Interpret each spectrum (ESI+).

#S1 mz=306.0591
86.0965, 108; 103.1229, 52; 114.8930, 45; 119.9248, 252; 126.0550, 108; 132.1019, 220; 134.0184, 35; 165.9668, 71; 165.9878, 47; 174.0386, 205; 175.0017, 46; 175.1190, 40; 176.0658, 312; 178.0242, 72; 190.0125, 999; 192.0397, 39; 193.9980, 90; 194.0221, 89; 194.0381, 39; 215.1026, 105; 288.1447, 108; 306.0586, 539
By mass alone: 126.0550 C6H8NO2+, 103.1229 C5H15N2+, 86.0965 C5H12N+. Observed at 0.3 min.

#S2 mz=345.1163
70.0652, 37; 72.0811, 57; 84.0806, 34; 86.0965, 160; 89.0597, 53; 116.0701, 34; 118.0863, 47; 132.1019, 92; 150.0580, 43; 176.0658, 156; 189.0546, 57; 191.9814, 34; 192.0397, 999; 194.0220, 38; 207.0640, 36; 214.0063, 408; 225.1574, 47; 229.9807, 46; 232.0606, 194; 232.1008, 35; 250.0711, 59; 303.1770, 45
By mass alone: 132.1019 C6H14NO2+, 89.0597 C4H9O2+, 86.0965 C5H12N+, 72.0811 C4H10N+. Commonly read as 86.0965 (leucine or isoleucine immonium), though other structures fit. Observed at 0.3 min.

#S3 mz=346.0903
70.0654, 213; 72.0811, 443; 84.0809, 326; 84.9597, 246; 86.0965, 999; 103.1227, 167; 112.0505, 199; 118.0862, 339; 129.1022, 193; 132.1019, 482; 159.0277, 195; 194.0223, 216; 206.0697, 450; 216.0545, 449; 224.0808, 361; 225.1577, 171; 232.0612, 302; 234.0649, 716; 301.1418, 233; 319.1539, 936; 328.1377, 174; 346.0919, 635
By mass alone: 132.1019 C6H14NO2+, 129.1022 C6H13N2O+, 118.0862 C5H12NO2+, 112.0505 C4H6N3O+, 103.1227 C5H15N2+, 86.0965 C5H12N+, 84.0809 C5H10N+, 72.0811 C4H10N+, 70.0654 C4H8N+. Commonly read as 86.0965 (leucine or isoleucine immonium), 84.0809 (lysine or pipecolate immonium), 70.0654 (proline immonium), though other structures fit. Observed at 0.3 min.

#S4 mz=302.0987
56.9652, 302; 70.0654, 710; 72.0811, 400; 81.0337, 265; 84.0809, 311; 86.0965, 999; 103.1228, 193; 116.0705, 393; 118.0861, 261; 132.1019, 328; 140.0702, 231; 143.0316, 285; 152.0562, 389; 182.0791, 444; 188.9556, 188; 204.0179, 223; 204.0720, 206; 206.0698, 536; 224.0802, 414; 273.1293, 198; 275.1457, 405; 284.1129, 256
By mass alone: 132.1019 C6H14NO2+, 118.0861 C5H12NO2+, 116.0705 C5H10NO2+, 86.0965 C5H12N+, 84.0809 C5H10N+, 81.0337 C5H5O+, 72.0811 C4H10N+, 70.0654 C4H8N+. Commonly read as 86.0965 (leucine or isoleucine immonium), 84.0809 (lysine or pipecolate immonium), 70.0654 (proline immonium), though other structures fit. Observed at 0.3 min.

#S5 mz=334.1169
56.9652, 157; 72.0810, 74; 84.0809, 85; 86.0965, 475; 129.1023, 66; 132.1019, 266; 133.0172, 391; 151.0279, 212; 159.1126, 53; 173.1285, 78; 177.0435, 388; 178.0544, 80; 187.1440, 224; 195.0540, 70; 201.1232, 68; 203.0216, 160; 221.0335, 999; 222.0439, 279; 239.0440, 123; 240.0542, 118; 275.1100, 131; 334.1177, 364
Probably not a sample metabolite as such: calcium adduct ion, CaC12H24NO7+. Observed at 0.4 min.

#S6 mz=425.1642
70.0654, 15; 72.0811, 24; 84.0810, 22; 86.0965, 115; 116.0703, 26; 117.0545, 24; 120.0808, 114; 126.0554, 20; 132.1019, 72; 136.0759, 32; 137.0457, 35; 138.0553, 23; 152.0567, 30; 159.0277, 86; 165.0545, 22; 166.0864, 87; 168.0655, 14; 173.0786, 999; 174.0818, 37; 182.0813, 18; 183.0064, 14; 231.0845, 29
By mass alone: 132.1019 C6H14NO2+, 120.0808 C8H10N+, 86.0965 C5H12N+. Observed at 0.4 min.

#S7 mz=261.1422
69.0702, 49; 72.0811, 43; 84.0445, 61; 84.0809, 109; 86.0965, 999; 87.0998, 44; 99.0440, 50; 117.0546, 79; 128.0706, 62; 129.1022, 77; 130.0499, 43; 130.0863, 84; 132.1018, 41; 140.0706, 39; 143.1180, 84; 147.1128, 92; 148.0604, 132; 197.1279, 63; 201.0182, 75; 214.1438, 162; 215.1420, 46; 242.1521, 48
Best ion formula, uncertain: C9H22N2NaO5+. May be an in-source fragment. Observed at 0.5 min.
Peak assignments: 69.0702 = C5H9+; 72.0811 = C4H10N+; 84.0445 = C4H6NO+; 84.0809 = C5H10N+; 86.0965 = C5H12N+; 99.0440 = C5H7O2+; 117.0546 = C5H9O3+; 128.0706 = C6H10NO2+; 129.1022 = C6H13N2O+; 130.0499 = C5H8NO3+; 130.0863 = C6H12NO2+; 132.1018 = C6H14NO2+; 143.1180 = C7H15N2O+; 147.1128 = C6H15N2O2+; 148.0604 = C5H10NO4+

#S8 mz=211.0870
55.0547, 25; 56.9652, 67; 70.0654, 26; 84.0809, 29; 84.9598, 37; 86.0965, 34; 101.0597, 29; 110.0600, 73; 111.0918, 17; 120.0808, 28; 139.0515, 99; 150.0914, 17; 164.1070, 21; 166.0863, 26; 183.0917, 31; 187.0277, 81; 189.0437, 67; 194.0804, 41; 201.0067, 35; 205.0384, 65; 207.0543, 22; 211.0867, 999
Precursor loses CO to 183.0917. By mass alone: 70.0654 C4H8N+, 55.0547 C4H7+. Commonly read as 70.0654 (proline immonium), though other structures fit. Observed at 0.7 min.

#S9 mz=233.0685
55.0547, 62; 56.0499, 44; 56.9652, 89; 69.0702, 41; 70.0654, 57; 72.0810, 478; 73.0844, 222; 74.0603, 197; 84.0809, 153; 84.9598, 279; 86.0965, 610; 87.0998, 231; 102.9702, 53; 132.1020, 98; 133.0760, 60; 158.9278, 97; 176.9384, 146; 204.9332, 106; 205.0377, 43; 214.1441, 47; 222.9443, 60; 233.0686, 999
By mass alone: 132.1020 C6H14NO2+, 86.0965 C5H12N+, 84.0809 C5H10N+, 74.0603 C3H8NO+, 72.0810 C4H10N+, 70.0654 C4H8N+, 69.0702 C5H9+, 56.0499 C3H6N+, 55.0547 C4H7+. Commonly read as 86.0965 (leucine or isoleucine immonium), 84.0809 (lysine or pipecolate immonium), though other structures fit. Observed at 0.9 min.

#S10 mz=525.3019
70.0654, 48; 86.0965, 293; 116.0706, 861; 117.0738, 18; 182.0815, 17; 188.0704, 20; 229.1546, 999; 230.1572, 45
By mass alone: 116.0706 C5H10NO2+, 86.0965 C5H12N+. Commonly read as 86.0965 (leucine or isoleucine immonium), though other structures fit. Formula candidates: C24H49N2O6S2+ (100% of fragment height). Observed at 1.0 min.

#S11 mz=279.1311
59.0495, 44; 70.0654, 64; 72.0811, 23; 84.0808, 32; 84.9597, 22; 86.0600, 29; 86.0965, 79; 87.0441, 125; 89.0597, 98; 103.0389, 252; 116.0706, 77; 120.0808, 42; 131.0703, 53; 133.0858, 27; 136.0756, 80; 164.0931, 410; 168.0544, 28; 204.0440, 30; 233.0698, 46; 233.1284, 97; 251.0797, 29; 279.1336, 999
By mass alone: 164.0931 C7H10N5+, 136.0756 C8H10NO+, 131.0703 C6H11O3+, 120.0808 C8H10N+, 116.0706 C5H10NO2+, 103.0389 C4H7O3+, 89.0597 C4H9O2+, 87.0441 C4H7O2+, 86.0965 C5H12N+, 86.0600 C4H8NO+, 84.0808 C5H10N+, 72.0811 C4H10N+, 70.0654 C4H8N+, 59.0495 C3H7O+. Commonly read as 136.0756 (tyrosine immonium), 89.0597 (polyethylene glycol unit), 86.0965 (leucine or isoleucine immonium), though other structures fit. Observed at 1.1 min.

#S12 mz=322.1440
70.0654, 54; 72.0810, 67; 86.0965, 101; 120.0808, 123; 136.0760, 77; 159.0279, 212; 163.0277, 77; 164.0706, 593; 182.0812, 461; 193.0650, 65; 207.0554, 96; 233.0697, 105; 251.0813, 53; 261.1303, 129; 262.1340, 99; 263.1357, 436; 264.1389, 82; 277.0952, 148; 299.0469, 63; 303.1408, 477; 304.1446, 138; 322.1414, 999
By mass alone: 136.0760 C8H10NO+, 120.0808 C8H10N+, 86.0965 C5H12N+, 72.0810 C4H10N+, 70.0654 C4H8N+. Commonly read as 120.0808 (phenylalanine immonium), 86.0965 (leucine or isoleucine immonium), though other structures fit. Observed at 1.1 min.

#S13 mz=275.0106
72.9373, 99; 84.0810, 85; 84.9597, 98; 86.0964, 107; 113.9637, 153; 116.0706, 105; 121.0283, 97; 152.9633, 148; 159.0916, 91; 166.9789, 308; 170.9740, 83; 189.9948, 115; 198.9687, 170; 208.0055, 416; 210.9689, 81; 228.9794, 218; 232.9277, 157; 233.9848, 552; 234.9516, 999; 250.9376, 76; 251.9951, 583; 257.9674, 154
Reads as inorganic or metal-containing ion. Observed at 1.3 min.

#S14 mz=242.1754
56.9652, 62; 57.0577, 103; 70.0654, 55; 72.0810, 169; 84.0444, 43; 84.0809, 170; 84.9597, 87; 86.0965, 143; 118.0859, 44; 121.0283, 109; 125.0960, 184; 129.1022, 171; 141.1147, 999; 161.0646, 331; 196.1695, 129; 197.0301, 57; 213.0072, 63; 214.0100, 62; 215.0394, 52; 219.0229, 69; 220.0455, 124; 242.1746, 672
Best ion formula, uncertain: C13H24NO3+. Observed at 1.3 min.
Peak assignments: 70.0654 = C4H8N+; 72.0810 = C4H10N+; 84.0444 = C4H6NO+; 84.0809 = C5H10N+; 86.0965 = C5H12N+; 118.0859 = C5H12NO2+; 121.0283 = C7H5O2+; 125.0960 = C8H13O+; 196.1695 = C12H22NO+; 242.1746 = C13H24NO3+ precursor

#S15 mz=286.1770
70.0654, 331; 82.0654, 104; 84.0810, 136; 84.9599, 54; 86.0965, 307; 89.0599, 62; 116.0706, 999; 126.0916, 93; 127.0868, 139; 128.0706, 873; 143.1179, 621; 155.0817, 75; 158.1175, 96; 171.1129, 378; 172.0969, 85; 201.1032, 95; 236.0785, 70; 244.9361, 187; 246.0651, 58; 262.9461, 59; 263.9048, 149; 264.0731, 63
Best ion formula, uncertain: C13H24N3O4+. Observed at 1.7 min.
Candidates for C13H23N3O4 [M+H]+, with the chance of each: CC(C)CC(N)C(=O)NCC(=O)N1CCCC1C(=O)O: 14%; Gly-Ile-Pro, CCC(C)C(NC(=O)CN)C(=O)N1CCCC1C(=O)O: 10%; Gly-Leu-Pro, CC(C)CC(NC(=O)CN)C(=O)N1CCCC1C(=O)O: 9%; Ile-Gly-Pro, CCC(C)C(N)C(=O)NCC(=O)N1CCCC1C(=O)O: 7%; other: 60%
Peak assignments: 70.0654 = C4H8N+; 82.0654 = C5H8N+; 84.0810 = C5H10N+; 86.0965 = C5H12N+; 89.0599 = C4H9O2+; 116.0706 = C5H10NO2+; 126.0916 = C7H12NO+; 127.0868 = C6H11N2O+; 128.0706 = C6H10NO2+; 143.1179 = C7H15N2O+; 155.0817 = C7H11N2O2+; 158.1175 = C8H16NO2+; 171.1129 = C8H15N2O2+; 172.0969 = C8H14NO3+; 201.1032 = C12H13N2O+

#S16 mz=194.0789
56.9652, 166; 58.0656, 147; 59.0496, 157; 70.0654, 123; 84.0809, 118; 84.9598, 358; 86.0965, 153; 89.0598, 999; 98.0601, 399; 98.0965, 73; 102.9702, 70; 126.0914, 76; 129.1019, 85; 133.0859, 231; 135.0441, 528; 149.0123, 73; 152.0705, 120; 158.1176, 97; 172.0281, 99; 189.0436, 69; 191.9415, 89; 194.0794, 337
Best ion formula, uncertain: C8H13NNaO3+. Another ion of the same compound would help confirm this. Observed at 1.7 min.
Peak assignments: 58.0656 = C3H8N+; 59.0496 = C3H7O+; 70.0654 = C4H8N+; 84.0809 = C5H10N+; 86.0965 = C5H12N+; 89.0598 = C4H9O2+; 98.0601 = C5H8NO+; 98.0965 = C6H12N+; 126.0914 = C7H12NO+; 135.0441 = C8H7O2+; 152.0705 = C8H10NO2+; 194.0794 = C8H13NNaO3+ precursor

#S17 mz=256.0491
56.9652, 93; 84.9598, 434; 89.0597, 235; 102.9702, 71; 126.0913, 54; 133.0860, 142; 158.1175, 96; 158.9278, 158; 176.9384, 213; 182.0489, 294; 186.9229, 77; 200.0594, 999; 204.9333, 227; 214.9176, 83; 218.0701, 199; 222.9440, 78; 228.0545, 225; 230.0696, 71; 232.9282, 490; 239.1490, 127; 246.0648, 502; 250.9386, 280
Precursor loses CO to 228.0545, C2H2O3 to 182.0489. By mass alone: 89.0597 C4H9O2+. Commonly read as 89.0597 (polyethylene glycol unit), though other structures fit. Observed at 1.7 min.

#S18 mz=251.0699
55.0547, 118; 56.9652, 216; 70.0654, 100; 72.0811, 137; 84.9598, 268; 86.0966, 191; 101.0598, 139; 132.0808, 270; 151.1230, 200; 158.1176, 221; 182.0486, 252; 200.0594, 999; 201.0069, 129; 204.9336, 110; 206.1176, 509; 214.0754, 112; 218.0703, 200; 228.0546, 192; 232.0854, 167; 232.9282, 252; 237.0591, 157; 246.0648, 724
By mass alone: 132.0808 C9H10N+, 101.0598 C5H9O2+, 86.0966 C5H12N+, 72.0811 C4H10N+, 70.0654 C4H8N+, 55.0547 C4H7+. Commonly read as 86.0966 (leucine or isoleucine immonium), though other structures fit. Observed at 1.8 min.

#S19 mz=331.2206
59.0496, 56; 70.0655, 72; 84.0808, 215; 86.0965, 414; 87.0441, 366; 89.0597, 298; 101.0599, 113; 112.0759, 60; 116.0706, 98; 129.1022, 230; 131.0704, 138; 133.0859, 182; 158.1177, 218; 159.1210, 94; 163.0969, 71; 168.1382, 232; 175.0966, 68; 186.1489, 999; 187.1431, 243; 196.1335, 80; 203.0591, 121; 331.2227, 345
By mass alone: 131.0704 C6H11O3+, 129.1022 C6H13N2O+, 116.0706 C5H10NO2+, 112.0759 C6H10NO+, 101.0599 C5H9O2+, 89.0597 C4H9O2+, 87.0441 C4H7O2+, 86.0965 C5H12N+, 84.0808 C5H10N+, 70.0655 C4H8N+, 59.0496 C3H7O+. Commonly read as 89.0597 (polyethylene glycol unit), 86.0965 (leucine or isoleucine immonium), 84.0808 (lysine or pipecolate immonium), though other structures fit. Observed at 1.8 min.

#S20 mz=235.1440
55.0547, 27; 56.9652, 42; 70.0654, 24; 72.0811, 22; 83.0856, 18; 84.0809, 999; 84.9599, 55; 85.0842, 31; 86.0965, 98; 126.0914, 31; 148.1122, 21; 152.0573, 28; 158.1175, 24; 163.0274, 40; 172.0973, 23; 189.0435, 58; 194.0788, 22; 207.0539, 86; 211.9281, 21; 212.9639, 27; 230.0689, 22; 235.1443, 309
C13H19N2O2+; most likely C13H18N2O2 as [M+H]+. No structure assigned. Observed at 1.8 min.
Peak assignments: 84.0809 = C5H10N+; 86.0965 = C5H12N+; 235.1443 = C13H19N2O2+ precursor

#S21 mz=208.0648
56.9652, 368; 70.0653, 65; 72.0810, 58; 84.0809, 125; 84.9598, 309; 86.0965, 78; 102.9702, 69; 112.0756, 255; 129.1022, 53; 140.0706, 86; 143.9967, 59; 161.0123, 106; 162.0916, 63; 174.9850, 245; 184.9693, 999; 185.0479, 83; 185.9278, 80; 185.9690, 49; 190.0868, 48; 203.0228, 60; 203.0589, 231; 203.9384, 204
By mass alone: 112.0756 C6H10NO+, 86.0965 C5H12N+, 84.0809 C5H10N+, 72.0810 C4H10N+, 70.0653 C4H8N+. Observed at 1.8 min.

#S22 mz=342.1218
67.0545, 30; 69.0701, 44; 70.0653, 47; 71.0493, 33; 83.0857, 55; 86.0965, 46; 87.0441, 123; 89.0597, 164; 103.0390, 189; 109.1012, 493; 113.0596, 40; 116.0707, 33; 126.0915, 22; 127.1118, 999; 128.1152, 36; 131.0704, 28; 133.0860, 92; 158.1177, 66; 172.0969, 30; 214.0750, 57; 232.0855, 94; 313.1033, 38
C12H24NO8S+; most likely C12H20O8S as [M+NH4]+. No structure assigned. Another ion of the same compound would help confirm this. Observed at 1.8 min.
Peak assignments: 69.0701 = C5H9+; 83.0857 = C6H11+; 87.0441 = C4H7O2+; 89.0597 = C4H9O2+; 103.0390 = C4H7O3+; 109.1012 = C8H13+; 127.1118 = C8H15O+; 158.1177 = C8H16NO2+; 214.0750 = C6H16NO5S+

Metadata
Organism or sample type: Homo sapiens
Instrument: Q Exactive
Study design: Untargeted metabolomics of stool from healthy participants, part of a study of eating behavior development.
Sample metadata: method: C18 RP-UHPLC, Q Exactive, positive mode; extract: ethanol-water (9:1); material: stool; clinical group: healthy
Dataset: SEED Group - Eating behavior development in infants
Keywords: Metabolomics
Repository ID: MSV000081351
